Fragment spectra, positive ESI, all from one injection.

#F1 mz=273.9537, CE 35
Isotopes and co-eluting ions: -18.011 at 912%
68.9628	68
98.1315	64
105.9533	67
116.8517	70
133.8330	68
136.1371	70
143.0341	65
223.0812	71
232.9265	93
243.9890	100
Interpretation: Likely inorganic or metal-containing ion. A better scan would help confirm this. Confidence 0.78. Observed at 13.8 min.

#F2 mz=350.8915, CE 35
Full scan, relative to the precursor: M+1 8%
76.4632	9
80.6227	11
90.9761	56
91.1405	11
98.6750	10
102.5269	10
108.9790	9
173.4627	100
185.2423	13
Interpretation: Likely inorganic or metal-containing ion. A better scan would help confirm this. Confidence 0.78. Observed at 13.8 min.

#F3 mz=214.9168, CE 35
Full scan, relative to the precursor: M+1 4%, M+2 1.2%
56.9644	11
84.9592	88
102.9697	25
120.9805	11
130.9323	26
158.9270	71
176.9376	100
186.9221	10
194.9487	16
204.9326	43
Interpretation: Likely inorganic or metal-containing ion. Confidence 0.80. Observed at 13.8 min.

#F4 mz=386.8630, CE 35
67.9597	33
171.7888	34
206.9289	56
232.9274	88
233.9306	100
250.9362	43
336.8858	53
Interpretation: Likely inorganic or metal-containing ion. Confidence 0.65. Observed at 13.8 min.

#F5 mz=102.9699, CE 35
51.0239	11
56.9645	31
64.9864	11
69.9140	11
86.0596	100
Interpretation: Neutral losses: CH2O2 to 56.9645. Observed at 13.8 min.

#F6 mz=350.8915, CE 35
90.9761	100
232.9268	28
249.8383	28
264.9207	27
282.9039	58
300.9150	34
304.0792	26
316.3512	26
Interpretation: Likely inorganic or metal-containing ion. Confidence 0.80. Observed at 13.9 min.

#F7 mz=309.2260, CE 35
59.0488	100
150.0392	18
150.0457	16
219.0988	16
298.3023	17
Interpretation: Tentatively PPG (5), CC(O)COC(C)COC(C)COC(C)COC(C)CO or a related isomer (C15H32O6, [M+H]+). Confidence 0.56. Observed at 13.9 min.
Possible structures for C15H32O6 [M+H]+ (probability): PPG (5), CC(O)COC(C)COC(C)COC(C)COC(C)CO, p=0.46 | something else, p=0.54

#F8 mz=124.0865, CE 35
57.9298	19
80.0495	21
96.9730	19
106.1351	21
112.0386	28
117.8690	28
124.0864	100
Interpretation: Ion formula C6H10N3+; adduct and structure open. A better scan would help confirm this. The spectrum may be mixed. Observed at 13.9 min.

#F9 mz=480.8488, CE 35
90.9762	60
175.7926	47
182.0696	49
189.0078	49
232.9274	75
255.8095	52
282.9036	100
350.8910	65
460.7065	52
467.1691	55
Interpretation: Likely inorganic or metal-containing ion. Confidence 0.65. Observed at 14.0 min.

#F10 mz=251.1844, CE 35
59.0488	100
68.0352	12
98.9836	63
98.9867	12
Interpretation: Ion formula probably C12H27O5+. Confidence 0.61. The spectrum may be mixed. Observed at 14.0 min.
Possible structures for C12H26O5 [M+H]+ (probability): Tetrapropylene glycol, CC(O)COC(C)COC(C)COC(C)CO, p=0.37 | something else, p=0.63

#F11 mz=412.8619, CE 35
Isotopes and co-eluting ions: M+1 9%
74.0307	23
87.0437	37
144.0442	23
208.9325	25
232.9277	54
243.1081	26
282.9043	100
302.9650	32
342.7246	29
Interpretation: Likely inorganic or metal-containing ion. Confidence 0.65. Observed at 14.0 min.

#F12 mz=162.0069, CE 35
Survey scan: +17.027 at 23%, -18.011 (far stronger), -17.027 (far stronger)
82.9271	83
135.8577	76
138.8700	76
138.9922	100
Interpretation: Likely inorganic or metal-containing ion. Confidence 0.65. Observed at 14.0 min.

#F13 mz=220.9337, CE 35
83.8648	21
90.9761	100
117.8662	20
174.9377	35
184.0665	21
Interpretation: Likely inorganic or metal-containing ion. Confidence 0.65. Observed at 14.1 min.

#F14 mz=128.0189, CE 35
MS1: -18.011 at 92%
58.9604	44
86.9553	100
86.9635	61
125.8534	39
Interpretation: Likely inorganic or metal-containing ion. A better scan would help confirm this. Confidence 0.78. Observed at 14.1 min.

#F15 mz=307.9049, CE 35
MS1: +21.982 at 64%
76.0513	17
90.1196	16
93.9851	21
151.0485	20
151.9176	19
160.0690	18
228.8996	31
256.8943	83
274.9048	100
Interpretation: Likely inorganic or metal-containing ion. Confidence 0.80. Observed at 14.1 min.

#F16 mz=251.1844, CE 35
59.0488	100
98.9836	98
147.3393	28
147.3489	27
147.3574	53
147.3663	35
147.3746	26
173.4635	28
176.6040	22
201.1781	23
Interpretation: Ion formula probably C12H27O5+. Much of the strong signal is not assigned to this ion. The spectrum may be mixed. Observed at 14.2 min.

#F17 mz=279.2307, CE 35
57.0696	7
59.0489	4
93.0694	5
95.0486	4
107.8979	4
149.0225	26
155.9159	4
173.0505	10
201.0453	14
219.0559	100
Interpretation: Ion formula probably C18H31O2+. This spectrum alone may not be enough to confirm it. Much of the strong signal is not assigned to this ion. The spectrum may be mixed. Observed at 14.2 min.

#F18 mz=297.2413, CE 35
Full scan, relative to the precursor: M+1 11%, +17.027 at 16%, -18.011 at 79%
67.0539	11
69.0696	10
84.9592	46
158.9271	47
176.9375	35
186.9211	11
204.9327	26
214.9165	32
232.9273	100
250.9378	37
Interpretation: Likely inorganic or metal-containing ion. Confidence 0.80. Observed at 14.2 min.

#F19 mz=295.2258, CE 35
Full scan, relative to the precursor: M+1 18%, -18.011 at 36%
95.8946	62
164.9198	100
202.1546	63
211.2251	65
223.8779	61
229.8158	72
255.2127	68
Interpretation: Ion formula C18H31O3+; adduct and structure open. A better scan would help confirm this. Much of the strong signal is not assigned to this ion. Observed at 14.2 min.

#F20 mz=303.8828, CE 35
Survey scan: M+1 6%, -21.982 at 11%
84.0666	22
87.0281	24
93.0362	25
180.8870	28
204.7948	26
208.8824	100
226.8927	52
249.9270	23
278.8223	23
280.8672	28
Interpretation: Likely inorganic or metal-containing ion. Confidence 0.65. Observed at 14.3 min.

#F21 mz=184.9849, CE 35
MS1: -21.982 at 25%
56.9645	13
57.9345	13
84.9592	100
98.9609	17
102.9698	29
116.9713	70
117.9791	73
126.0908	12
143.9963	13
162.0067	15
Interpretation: Likely inorganic or metal-containing ion. Confidence 0.80. Observed at 14.3 min.

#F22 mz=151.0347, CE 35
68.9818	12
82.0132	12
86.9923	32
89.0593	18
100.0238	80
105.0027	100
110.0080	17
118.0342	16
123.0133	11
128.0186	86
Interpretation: Reads as magnesium adduct ion (MgC5H7N2O2+). Confidence 0.79. The spectrum may be mixed. Observed at 14.3 min.

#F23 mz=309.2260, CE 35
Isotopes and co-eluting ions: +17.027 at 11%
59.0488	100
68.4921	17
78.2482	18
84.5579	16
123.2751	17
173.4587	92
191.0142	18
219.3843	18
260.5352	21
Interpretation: Ion formula C15H33O6+; adduct and structure open. A better scan would help confirm this. Much of the strong signal is not assigned to this ion. Observed at 14.3 min.

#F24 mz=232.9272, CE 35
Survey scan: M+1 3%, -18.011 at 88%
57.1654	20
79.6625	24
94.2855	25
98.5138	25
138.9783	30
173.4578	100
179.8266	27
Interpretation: Ion formula probably C5H3ClNaO5S+. This ion alone may not settle the call. Much of the strong signal is not assigned to this ion. Observed at 14.3 min.

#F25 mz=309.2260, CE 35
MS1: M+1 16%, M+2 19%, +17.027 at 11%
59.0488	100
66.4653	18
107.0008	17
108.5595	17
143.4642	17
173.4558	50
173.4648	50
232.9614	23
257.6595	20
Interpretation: Tentatively PPG (5), CC(O)COC(C)COC(C)COC(C)COC(C)CO or a related isomer (C15H32O6, [M+H]+). Much of the strong signal is not assigned to this ion. Observed at 14.4 min.

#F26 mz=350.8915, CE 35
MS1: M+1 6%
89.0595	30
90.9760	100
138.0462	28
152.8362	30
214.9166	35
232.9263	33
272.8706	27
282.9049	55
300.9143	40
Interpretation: Likely inorganic or metal-containing ion. Confidence 0.65. Observed at 14.4 min.

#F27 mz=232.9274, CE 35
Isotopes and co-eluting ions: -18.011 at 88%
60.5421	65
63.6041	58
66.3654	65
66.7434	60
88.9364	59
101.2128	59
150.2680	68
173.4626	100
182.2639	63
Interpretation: Ion formula probably C5H3ClNaO5S+. This ion alone may not settle the call. Much of the strong signal is not assigned to this ion. Observed at 14.4 min.

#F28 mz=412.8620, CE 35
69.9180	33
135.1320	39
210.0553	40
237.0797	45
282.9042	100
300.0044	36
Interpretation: Likely inorganic or metal-containing ion. A better scan would help confirm this. Confidence 0.78. Observed at 14.4 min.

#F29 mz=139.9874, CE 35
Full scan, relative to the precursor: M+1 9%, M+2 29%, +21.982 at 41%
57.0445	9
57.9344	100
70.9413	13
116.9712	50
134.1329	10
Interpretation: Likely inorganic or metal-containing ion. Confidence 0.65. Observed at 14.4 min.

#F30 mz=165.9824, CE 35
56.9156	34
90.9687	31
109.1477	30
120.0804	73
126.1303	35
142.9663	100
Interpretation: Likely inorganic or metal-containing ion. A better scan would help confirm this. Confidence 0.78. The spectrum may be mixed. Observed at 14.4 min.

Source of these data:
Species: Homo sapiens
Mass spectrometer: Obitrap ID-X Tribrid
Method: HILIC, positive ESI, metabolomics
Material: tibial bone
Clinical group: deceased body donor
Time: 790 days post-mortem
Decomposition stage: Skeletonised
Data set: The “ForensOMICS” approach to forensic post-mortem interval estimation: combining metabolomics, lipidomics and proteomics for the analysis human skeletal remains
